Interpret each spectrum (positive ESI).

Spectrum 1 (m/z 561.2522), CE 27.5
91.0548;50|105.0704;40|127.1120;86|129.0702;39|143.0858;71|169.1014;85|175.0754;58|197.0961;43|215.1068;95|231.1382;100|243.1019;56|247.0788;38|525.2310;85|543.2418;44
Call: Precursor loses H2O to 543.2418. Small ions: 169.1014 C13H13+, 143.0858 C11H11+, 129.0702 C10H9+, 127.1120 C8H15O+, 105.0704 C8H9+, 91.0548 C7H7+. Tentative formulas, best first: C24H42NaO13+, score 0.75. The first would be C24H42O13 as [M+Na]+.

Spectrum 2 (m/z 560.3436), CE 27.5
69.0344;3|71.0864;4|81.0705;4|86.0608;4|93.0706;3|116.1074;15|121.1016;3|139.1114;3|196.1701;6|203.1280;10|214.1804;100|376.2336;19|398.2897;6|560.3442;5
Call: Small ions: 116.1074 C6H14NO+. Tentative formulas, best first: C28H50NO10+, score 0.70.

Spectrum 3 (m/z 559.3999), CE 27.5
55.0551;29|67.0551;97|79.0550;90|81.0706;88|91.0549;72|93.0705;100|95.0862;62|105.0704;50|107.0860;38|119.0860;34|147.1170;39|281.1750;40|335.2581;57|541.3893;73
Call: Ion formula probably C34H55O6+.

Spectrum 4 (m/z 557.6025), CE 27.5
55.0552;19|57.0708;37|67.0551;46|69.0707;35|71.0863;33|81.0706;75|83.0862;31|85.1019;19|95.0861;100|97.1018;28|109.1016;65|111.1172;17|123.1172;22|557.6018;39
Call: Ion formula probably C40H77+.

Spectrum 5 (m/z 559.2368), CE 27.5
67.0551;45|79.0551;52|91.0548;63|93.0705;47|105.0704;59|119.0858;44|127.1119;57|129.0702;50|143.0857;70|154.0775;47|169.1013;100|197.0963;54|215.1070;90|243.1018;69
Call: Small ions: 169.1013 C13H13+, 143.0857 C11H11+, 129.0702 C10H9+, 127.1119 C8H15O+, 119.0858 C9H11+, 105.0704 C8H9+, 93.0705 C7H9+, 91.0548 C7H7+.

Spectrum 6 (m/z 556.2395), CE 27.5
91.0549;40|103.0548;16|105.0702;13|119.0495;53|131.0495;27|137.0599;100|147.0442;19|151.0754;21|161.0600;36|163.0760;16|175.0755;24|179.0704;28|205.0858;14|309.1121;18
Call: Tentatively COc1cc(C(OC2OC(CO)C(O)C(O)C2O)C(CO)Oc2ccc(C=CCO)cc2OC)ccc1O or a related isomer (C26H34O12, [M+NH4]+).
Ranked candidates for C26H34O12 [M+NH4]+: Citrusin A, COc1cc(C=CCO)ccc1OC(CO)C(O)c1ccc(OC2OC(CO)C(O)C(O)C2O)c(OC)c1 (30%); COc1ccc(C(OC2OC(CO)C(O)C(O)C2O)C(CO)Oc2ccc(C=CCO)cc2OC)cc1O (13%); COc1cc(C(OC2OC(CO)C(O)C(O)C2O)C(CO)Oc2ccc(C=CCO)cc2OC)ccc1O (11%); COc1cc(C(O)C(CO)Oc2ccc(C=CCOC3OC(CO)C(O)C(O)C3O)cc2OC)ccc1O (7%); COc1cc(C(O)C(COC2OC(CO)C(O)C(O)C2O)Oc2ccc(C=CCO)cc2OC)ccc1O (7%); something else (32%)

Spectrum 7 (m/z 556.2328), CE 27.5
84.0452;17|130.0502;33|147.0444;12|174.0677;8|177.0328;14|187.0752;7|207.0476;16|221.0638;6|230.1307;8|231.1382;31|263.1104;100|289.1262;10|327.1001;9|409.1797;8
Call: Ion formula probably C25H38N3O9S+. Class: Carboxylic acids and derivatives.

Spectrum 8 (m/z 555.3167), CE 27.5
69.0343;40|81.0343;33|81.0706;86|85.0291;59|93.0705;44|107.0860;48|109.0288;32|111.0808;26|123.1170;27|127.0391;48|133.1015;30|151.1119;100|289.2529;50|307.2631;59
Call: Small ions: 151.1119 C10H15O+, 133.1015 C10H13+, 127.0391 C6H7O3+, 109.0288 C6H5O2+, 107.0860 C8H11+, 93.0705 C7H9+, 85.0291 C4H5O2+, 81.0706 C6H9+.

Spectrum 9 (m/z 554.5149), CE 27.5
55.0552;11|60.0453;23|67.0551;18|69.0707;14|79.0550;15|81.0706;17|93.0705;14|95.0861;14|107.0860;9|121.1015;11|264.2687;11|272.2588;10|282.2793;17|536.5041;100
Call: Likely the lipid Cer 34:1;O3 (C34H67NO4, [M+H]+).

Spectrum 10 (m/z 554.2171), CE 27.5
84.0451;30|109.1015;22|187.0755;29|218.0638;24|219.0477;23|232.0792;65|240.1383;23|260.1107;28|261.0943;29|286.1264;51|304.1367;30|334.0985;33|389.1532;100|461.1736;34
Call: Small ions: 109.1015 C8H13+, 84.0451 C4H6NO+. Tentative formulas, best first: C25H36N3O9S+, score 0.37.

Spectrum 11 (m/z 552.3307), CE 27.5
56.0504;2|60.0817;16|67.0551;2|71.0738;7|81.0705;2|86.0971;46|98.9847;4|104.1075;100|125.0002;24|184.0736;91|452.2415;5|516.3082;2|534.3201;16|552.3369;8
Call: A weak lead: LPC 18:2;O2, C26H50NO9P, [M+H]+.

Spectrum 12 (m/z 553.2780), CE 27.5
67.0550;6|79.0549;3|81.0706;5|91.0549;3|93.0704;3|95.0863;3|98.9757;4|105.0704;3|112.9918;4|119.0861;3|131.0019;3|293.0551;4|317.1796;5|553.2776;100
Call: Ion formula probably C30H42NaO8+.

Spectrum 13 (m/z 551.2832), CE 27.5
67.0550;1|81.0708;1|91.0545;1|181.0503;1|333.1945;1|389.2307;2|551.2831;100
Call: Precursor loses C6H10O5 to 389.2307. Ion formula probably C27H44NaO10+.

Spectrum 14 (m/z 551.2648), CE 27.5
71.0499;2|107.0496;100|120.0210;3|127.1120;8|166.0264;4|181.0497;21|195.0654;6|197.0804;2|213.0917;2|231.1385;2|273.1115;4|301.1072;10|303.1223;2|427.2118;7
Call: Small ions: 127.1120 C8H15O+, 107.0496 C7H7O+.

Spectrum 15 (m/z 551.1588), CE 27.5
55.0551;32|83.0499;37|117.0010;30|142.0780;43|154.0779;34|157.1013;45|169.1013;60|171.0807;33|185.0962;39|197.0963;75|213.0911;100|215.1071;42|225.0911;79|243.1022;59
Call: Small ions: 169.1013 C13H13+, 157.1013 C12H13+, 83.0499 C5H7O+. Tentative formulas, best first: C26H31O11S+, score 0.13.

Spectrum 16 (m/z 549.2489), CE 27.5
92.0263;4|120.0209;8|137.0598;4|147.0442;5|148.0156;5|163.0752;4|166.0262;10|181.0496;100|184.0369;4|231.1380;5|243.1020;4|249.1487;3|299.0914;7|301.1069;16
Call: Likely formula C32H36O8 ([M+H]+, ion C32H37O8+).

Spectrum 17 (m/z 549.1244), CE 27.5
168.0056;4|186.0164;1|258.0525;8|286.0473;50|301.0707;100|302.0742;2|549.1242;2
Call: Tentatively Luteolin 4'-methyl ether 7-(6''-malonylglucoside), COc1ccc(-c2cc(=O)c3c(O)cc(OC4OC(COC(=O)CC(=O)O)C(O)C(O)C4O)cc3o2)cc1O or a related isomer (C25H24O14, [M+H]+).
Ranked candidates: Luteolin 4'-methyl ether 7-(6''-malonylglucoside), COc1ccc(-c2cc(=O)c3c(O)cc(OC4OC(COC(=O)CC(=O)O)C(O)C(O)C4O)cc3o2)cc1O as [M+H]+ (17%); Chrysoeriol 7-O-(6''-malonyl-glucoside), COc1cc(-c2cc(=O)c3c(O)cc(OC4OC(COC(=O)CC(=O)O)C(O)C(O)C4O)cc3o2)ccc1O as [M+H]+ (6%); Peonidin 3-(6''-malonyl-glucoside), COc1cc(-c2[o+]c3cc(O)cc(O)c3cc2OC2OC(COC(=O)CC(=O)O)C(O)C(O)C2O)ccc1O as [M]+ (5%); something else (72%)

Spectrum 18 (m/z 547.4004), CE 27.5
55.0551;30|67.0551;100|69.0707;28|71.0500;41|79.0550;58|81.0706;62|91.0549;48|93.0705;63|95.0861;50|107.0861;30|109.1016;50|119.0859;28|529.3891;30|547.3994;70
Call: Ion formula probably C33H55O6+.

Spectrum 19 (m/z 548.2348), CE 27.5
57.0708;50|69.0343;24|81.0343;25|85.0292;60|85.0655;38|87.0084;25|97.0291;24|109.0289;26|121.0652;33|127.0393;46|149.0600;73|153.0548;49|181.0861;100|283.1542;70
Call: Ion formula probably C24H38NO13+.

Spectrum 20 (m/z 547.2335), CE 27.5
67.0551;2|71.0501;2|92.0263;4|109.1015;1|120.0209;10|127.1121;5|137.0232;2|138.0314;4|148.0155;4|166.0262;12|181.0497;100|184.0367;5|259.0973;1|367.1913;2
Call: Small ions: 127.1121 C8H15O+. Tentative formulas, best first: C32H35O8+, score 0.79.

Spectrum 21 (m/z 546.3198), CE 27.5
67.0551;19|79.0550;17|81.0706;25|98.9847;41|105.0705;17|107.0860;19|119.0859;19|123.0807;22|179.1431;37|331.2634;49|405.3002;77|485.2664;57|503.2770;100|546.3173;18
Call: Likely formula C27H48NO8P ([M+H]+, ion C27H49NO8P+).
Ranked candidates for C27H48NO8P [M+H]+: CCCCCc1oc(C=CCCCCCCCCC(=O)OCC(O)COP(=O)(O)OCCN)c(C)c1C (in silico) (14%); CCCCCc1oc(C=CCCCCCCCCC(=O)OC(CO)COP(=O)(O)OCCN)c(C)c1C (in silico) (3%); something else (83%)

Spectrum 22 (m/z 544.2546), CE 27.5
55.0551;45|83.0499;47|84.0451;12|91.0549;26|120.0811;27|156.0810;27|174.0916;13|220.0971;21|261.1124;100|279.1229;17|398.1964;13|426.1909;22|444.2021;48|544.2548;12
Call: Ion formula probably C29H38NO9+.

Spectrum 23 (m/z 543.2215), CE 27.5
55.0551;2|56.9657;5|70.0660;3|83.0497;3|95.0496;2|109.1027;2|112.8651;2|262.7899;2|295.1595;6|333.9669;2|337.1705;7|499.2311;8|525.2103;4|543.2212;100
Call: Small ions: 95.0496 C6H7O+, 83.0497 C5H7O+.

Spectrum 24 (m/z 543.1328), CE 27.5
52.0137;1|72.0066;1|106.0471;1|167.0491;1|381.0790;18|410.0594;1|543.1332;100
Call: Ion formula probably C21H28NaO15+.

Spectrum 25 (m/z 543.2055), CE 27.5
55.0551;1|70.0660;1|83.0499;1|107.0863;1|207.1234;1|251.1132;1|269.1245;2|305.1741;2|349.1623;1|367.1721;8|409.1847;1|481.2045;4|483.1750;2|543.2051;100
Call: Small ions: 107.0863 C8H11+.

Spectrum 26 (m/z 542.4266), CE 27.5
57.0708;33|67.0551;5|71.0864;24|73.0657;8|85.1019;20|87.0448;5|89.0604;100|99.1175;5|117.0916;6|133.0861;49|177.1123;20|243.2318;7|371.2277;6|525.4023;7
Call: Tentatively CCCCCCCCCCCOCCOCCOCCOCCOCCOCCOCCOCCO or a related isomer (C27H56O9, [M+NH4]+). Class: Organooxygen compounds.
Ranked candidates for C27H56O9 [M+NH4]+: CCCCCCCCCCCOCCOCCOCCOCCOCCOCCOCCOCCO (42%); something else (58%)

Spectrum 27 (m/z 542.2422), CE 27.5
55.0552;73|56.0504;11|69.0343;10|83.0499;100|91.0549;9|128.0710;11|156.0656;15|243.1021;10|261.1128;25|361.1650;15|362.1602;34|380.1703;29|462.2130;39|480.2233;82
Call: Small ions: 156.0656 C7H10NO3+, 128.0710 C6H10NO2+, 91.0549 C7H7+, 83.0499 C5H7O+.

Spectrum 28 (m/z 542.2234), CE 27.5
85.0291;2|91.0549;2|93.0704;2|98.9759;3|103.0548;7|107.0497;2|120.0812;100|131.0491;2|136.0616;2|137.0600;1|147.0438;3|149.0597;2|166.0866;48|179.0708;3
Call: Ion formula probably C25H36NO12+.

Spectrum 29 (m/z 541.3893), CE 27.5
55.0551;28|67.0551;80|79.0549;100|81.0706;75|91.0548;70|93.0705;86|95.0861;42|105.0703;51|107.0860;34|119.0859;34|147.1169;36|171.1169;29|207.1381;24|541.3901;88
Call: Ion formula probably C34H53O5+.

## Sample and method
Organism listed for the study: Helianthus annuus
Acquired on: Q Exactive
Title: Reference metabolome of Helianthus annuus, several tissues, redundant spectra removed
